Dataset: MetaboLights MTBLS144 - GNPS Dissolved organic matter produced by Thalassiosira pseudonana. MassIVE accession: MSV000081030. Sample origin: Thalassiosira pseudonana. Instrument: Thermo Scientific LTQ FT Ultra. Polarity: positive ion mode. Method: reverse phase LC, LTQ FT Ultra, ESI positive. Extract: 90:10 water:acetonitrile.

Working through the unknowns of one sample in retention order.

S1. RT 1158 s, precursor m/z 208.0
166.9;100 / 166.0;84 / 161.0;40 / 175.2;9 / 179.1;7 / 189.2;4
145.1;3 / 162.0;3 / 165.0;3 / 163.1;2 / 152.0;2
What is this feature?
Likely inorganic or metal-containing ion. This scan alone may not settle the call. Confidence 0.78.

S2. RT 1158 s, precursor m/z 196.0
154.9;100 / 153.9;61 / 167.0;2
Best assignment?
Likely inorganic or metal-containing ion. This scan alone may not settle the call. Confidence 0.78.

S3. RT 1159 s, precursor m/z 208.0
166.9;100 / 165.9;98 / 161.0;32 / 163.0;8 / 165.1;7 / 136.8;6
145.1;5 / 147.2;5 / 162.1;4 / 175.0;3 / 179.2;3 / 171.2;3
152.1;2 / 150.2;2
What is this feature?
Likely inorganic or metal-containing ion. This scan alone may not settle the call. Confidence 0.78.

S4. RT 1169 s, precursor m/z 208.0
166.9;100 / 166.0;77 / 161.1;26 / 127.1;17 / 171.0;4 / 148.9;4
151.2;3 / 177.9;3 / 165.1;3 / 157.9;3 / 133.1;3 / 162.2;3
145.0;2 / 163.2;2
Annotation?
Likely inorganic or metal-containing ion. This scan alone may not settle the call. Confidence 0.75.

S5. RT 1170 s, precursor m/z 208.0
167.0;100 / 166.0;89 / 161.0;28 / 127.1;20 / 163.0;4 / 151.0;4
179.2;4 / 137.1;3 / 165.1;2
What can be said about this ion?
Likely inorganic or metal-containing ion. This scan alone may not settle the call. Confidence 0.74.

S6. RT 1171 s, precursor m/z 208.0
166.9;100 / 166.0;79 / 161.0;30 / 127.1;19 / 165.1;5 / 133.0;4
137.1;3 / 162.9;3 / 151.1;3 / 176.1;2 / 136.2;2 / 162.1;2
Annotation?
Likely inorganic or metal-containing ion. This scan alone may not settle the call. Confidence 0.78.

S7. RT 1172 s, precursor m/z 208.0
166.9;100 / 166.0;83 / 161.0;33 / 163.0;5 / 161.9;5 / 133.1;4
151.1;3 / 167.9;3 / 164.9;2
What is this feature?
Likely inorganic or metal-containing ion. Confidence 0.65.

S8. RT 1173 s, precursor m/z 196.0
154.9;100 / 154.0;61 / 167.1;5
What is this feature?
Likely inorganic or metal-containing ion. This scan alone may not settle the call. Confidence 0.78.

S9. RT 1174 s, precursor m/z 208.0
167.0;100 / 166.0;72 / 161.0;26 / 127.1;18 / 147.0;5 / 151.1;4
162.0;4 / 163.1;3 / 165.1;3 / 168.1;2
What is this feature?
Likely inorganic or metal-containing ion. This scan alone may not settle the call. Confidence 0.76.

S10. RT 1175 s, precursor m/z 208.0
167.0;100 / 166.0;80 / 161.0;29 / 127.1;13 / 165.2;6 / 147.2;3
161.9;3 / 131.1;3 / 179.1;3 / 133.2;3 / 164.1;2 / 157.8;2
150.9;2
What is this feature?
Likely inorganic or metal-containing ion. This scan alone may not settle the call. Confidence 0.75.

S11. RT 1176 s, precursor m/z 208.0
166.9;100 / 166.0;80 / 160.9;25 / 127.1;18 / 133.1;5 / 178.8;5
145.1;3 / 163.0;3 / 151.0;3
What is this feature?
Likely inorganic or metal-containing ion. This scan alone may not settle the call. Confidence 0.74.

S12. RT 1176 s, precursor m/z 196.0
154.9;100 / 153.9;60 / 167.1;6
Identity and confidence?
Likely inorganic or metal-containing ion. This scan alone may not settle the call. Confidence 0.78.

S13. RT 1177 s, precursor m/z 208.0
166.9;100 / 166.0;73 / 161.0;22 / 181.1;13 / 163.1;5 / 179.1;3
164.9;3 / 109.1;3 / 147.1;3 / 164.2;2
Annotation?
Likely inorganic or metal-containing ion. This scan alone may not settle the call. Confidence 0.74.

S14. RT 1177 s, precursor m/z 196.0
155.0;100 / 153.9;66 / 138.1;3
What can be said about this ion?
Likely inorganic or metal-containing ion. Confidence 0.80.

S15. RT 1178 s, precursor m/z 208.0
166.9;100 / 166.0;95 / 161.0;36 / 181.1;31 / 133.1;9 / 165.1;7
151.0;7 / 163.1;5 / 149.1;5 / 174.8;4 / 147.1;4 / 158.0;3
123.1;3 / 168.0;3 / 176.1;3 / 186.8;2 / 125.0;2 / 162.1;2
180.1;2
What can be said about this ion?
Likely inorganic or metal-containing ion. This scan alone may not settle the call. Confidence 0.78.

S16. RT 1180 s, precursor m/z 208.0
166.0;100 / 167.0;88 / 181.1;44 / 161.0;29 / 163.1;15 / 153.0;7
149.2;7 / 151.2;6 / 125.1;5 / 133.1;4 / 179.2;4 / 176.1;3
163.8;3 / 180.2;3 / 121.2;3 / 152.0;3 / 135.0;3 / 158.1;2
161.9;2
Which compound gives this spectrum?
Likely inorganic or metal-containing ion. This scan alone may not settle the call. Confidence 0.75.

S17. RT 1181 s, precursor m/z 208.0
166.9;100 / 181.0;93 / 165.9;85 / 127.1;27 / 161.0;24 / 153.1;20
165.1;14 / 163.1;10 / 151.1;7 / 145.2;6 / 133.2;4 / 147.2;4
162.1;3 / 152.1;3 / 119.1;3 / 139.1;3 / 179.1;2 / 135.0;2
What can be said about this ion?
Likely inorganic or metal-containing ion. This scan alone may not settle the call. Confidence 0.76.

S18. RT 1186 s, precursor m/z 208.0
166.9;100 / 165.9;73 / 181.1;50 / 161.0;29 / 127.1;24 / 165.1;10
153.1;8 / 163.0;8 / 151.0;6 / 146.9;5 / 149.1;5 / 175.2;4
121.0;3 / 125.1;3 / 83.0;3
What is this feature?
Likely inorganic or metal-containing ion. This scan alone may not settle the call. Confidence 0.71.

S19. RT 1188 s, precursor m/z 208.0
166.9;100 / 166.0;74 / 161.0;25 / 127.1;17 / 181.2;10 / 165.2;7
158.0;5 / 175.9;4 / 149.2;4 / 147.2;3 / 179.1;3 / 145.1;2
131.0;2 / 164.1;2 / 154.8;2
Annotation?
Likely inorganic or metal-containing ion. This scan alone may not settle the call. Confidence 0.76.
